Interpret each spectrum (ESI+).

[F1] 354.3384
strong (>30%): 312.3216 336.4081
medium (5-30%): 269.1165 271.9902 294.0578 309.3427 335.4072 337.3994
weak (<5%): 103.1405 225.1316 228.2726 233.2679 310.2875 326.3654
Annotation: Tentative composition C22H44NO2+. Some main peaks are unassigned, so the spectrum may be mixed. Retention 31.9 min.

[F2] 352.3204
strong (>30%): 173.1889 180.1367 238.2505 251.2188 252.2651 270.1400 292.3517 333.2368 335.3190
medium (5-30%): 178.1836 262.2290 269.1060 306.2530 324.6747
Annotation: Tentative composition C20H43NNaO2+. This ion alone may not settle the call. Some main peaks are unassigned, so the spectrum may be mixed. Retention 31.5 min.

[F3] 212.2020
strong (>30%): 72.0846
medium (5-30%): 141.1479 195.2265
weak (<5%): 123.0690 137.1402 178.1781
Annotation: Tentative composition C13H26NO+. Some main peaks are unassigned, so the spectrum may be mixed. Retention 31.9 min.

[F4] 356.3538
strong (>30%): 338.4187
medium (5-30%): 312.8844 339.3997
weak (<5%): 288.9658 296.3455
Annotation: Tentative composition C22H46NO2+. Some main peaks are unassigned, so the spectrum may be mixed. Retention 31.9 min.

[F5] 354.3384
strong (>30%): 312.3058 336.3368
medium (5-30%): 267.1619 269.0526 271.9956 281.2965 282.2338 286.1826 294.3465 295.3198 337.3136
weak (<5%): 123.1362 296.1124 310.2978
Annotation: Tentative composition C22H44NO2+. Some main peaks are unassigned, so the spectrum may be mixed. Retention 31.7 min.

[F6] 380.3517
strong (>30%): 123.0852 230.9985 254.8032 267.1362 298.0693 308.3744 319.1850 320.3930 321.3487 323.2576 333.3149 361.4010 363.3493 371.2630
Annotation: Composition C22H47NNaO2+; not identified further. This ion alone may not settle the call. Some main peaks are unassigned, so the spectrum may be mixed. Retention 31.7 min.

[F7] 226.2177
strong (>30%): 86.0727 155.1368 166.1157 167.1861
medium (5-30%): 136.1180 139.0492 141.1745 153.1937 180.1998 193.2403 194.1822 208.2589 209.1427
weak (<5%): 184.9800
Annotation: Tentative composition C14H28NO+. This scan alone may not settle the call. Some main peaks are unassigned, so the spectrum may be mixed. Retention 31.9 min.

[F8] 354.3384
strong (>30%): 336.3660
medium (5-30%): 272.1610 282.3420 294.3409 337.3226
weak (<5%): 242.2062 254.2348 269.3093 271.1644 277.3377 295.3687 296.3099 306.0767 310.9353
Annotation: Tentative composition C22H44NO2+. Some main peaks are unassigned, so the spectrum may be mixed. Retention 31.6 min.

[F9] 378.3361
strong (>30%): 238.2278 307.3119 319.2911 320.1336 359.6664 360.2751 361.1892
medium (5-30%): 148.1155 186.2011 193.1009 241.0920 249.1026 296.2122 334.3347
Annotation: Tentative composition C22H45NNaO2+. This ion alone may not settle the call. Some main peaks are unassigned, so the spectrum may be mixed. Retention 31.8 min.

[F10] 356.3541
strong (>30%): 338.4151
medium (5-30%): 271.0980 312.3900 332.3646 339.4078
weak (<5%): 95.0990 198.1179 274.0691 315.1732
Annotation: Composition C22H46NO2+; not identified further. Some main peaks are unassigned, so the spectrum may be mixed. Retention 31.8 min.

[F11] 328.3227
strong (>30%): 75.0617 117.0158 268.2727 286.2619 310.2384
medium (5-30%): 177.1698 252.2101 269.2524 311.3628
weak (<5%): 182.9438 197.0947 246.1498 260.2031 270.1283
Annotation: Composition C20H42NO2+; not identified further. Some main peaks are unassigned, so the spectrum may be mixed. Retention 31.8 min.

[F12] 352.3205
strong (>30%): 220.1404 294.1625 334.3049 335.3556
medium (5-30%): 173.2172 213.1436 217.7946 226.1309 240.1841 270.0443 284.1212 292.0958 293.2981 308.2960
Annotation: Tentative composition C20H43NNaO2+. This ion alone may not settle the call. Some main peaks are unassigned, so the spectrum may be mixed. Retention 31.6 min.

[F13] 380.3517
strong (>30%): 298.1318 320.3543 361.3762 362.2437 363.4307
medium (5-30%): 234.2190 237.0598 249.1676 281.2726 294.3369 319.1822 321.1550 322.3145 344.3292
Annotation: Tentative composition C22H47NNaO2+. This ion alone may not settle the call. Some main peaks are unassigned, so the spectrum may be mixed. Retention 31.6 min.

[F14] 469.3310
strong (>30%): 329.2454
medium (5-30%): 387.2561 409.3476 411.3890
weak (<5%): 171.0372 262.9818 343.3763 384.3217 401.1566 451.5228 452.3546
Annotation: Tentative composition C28H46NaO4+. This scan alone may not settle the call. Retention 31.7 min.

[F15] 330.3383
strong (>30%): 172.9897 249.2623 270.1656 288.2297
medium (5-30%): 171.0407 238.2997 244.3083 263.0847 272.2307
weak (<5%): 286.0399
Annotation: Tentative composition C20H44NO2+. Some main peaks are unassigned, so the spectrum may be mixed. Retention 31.8 min.

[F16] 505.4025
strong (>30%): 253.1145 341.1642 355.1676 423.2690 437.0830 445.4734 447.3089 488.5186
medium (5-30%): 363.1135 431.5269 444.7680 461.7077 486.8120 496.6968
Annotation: Tentative composition C30H53N2O4+. This scan alone may not settle the call. Some main peaks are unassigned, so the spectrum may be mixed. Retention 31.8 min.

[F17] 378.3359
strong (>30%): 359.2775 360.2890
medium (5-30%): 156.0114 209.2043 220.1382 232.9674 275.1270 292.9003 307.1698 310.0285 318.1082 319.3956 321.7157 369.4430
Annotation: Composition C22H45NNaO2+; not identified further. This ion alone may not settle the call. Some main peaks are unassigned, so the spectrum may be mixed. Retention 31.7 min.

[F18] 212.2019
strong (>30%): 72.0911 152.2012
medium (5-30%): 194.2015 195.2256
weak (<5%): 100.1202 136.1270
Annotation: Tentative composition C13H26NO+. Some main peaks are unassigned, so the spectrum may be mixed. Retention 31.7 min.

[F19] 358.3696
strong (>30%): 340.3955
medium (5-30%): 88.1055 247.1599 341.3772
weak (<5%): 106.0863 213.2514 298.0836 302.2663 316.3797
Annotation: Composition C22H48NO2+; not identified further. This scan alone may not settle the call. Some main peaks are unassigned, so the spectrum may be mixed. Retention 31.8 min.

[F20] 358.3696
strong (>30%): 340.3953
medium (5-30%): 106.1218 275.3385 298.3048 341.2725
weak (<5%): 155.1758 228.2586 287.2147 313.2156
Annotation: Tentative composition C22H48NO2+. Retention 31.5 min.

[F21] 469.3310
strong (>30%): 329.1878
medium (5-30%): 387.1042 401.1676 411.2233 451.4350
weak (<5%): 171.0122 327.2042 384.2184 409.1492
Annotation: Tentative composition C28H46NaO4+. This scan alone may not settle the call. Some main peaks are unassigned, so the spectrum may be mixed. Retention 31.5 min.

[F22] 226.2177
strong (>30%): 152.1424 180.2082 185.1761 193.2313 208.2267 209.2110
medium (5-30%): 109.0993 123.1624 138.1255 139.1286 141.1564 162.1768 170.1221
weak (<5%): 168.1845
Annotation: Tentative composition C14H28NO+. This scan alone may not settle the call. Some main peaks are unassigned, so the spectrum may be mixed. Retention 31.6 min.

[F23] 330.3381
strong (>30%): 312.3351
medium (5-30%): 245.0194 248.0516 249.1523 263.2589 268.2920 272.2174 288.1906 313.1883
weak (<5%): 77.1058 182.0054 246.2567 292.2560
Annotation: Tentative composition C20H44NO2+. Some main peaks are unassigned, so the spectrum may be mixed. Retention 31.9 min.

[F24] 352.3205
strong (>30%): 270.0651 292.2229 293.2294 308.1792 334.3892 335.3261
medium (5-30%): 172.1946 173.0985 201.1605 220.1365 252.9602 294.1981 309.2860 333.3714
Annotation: Tentative composition C20H43NNaO2+. This ion alone may not settle the call. Some main peaks are unassigned, so the spectrum may be mixed. Retention 31.8 min.

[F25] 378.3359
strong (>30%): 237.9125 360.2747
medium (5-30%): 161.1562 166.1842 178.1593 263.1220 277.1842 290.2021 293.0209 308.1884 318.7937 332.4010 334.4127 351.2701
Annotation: Composition C22H45NNaO2+; not identified further. This ion alone may not settle the call. Some main peaks are unassigned, so the spectrum may be mixed. Retention 32.0 min.

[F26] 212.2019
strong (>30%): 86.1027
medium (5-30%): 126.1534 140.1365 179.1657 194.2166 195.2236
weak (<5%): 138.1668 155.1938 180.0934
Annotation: Tentative composition C13H26NO+. Some main peaks are unassigned, so the spectrum may be mixed. Retention 31.5 min.

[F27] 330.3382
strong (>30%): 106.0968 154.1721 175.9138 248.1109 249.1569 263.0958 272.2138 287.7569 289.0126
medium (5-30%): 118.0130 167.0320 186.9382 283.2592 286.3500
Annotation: Composition C20H44NO2+; not identified further. Some main peaks are unassigned, so the spectrum may be mixed. Retention 31.6 min.

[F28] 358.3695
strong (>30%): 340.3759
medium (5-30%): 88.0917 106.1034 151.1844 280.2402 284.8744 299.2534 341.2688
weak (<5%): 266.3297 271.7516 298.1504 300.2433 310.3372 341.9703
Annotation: Composition C22H48NO2+; not identified further. This scan alone may not settle the call. Retention 31.6 min.

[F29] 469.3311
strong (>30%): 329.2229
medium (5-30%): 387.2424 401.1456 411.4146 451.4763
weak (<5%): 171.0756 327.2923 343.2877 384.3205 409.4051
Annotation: Composition C28H46NaO4+; not identified further. This scan alone may not settle the call. Some main peaks are unassigned, so the spectrum may be mixed. Retention 31.8 min.

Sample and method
Sample origin: Homo sapiens
MS platform: LTQ Orbitrap Velos
Preparation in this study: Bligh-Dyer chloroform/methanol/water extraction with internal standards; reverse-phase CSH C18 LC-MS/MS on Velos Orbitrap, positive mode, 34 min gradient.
Treatment: viral protein orf7b plasmid
Time: 48 h
Material: cells
Strain: HEK293T
Title: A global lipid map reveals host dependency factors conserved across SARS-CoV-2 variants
